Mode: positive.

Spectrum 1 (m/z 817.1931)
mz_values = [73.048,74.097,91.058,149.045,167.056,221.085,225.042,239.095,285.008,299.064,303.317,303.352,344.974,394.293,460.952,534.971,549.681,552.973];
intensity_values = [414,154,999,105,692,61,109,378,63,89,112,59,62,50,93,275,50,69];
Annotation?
Likely siloxane background ion. Elutes at 874 s.

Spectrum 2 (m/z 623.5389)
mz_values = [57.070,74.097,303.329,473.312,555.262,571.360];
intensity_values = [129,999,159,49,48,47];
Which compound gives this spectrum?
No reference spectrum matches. No formula scored well. Small ions: 74.097 C4H12N+, 57.070 C4H9+. Elutes at 875 s.

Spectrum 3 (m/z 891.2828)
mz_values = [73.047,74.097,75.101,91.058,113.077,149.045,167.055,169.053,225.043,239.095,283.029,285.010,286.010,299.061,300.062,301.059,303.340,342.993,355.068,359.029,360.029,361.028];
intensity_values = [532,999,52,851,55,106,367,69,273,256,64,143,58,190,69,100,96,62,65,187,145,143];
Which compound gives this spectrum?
Likely siloxane background ion. Elutes at 891 s.

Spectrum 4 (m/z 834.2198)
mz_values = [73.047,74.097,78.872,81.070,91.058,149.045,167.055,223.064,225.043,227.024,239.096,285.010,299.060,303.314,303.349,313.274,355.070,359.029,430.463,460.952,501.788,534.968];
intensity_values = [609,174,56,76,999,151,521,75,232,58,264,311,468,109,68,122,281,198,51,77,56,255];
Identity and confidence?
Likely siloxane background ion. Elutes at 899 s.

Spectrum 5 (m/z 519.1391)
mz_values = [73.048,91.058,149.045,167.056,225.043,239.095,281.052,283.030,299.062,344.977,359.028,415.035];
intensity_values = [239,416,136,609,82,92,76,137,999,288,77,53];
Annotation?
Likely siloxane background ion. Elutes at 906 s.

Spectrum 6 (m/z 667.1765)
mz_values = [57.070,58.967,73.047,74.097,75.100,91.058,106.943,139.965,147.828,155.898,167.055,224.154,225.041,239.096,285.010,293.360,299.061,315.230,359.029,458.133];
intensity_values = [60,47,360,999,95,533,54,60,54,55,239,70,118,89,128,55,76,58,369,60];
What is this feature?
Likely siloxane background ion. Elutes at 910 s.

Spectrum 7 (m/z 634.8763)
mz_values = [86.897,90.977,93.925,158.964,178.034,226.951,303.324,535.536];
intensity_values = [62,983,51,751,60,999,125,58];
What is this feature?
Likely inorganic or metal-containing ion. Elutes at 913 s.

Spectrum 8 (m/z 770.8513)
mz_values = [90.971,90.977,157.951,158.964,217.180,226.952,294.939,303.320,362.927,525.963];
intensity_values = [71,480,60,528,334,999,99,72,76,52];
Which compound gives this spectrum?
Reads as salt cluster ion (C11H11O22Na12+). Elutes at 914 s.

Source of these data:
MS platform: Q Exactive HF
Study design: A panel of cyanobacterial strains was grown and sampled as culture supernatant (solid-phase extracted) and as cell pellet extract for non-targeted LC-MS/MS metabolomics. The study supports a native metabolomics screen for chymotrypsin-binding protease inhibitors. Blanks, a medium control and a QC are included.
Run details: run type: blank; method: C18 reverse phase, positive ESI, Q Exactive HF
Title: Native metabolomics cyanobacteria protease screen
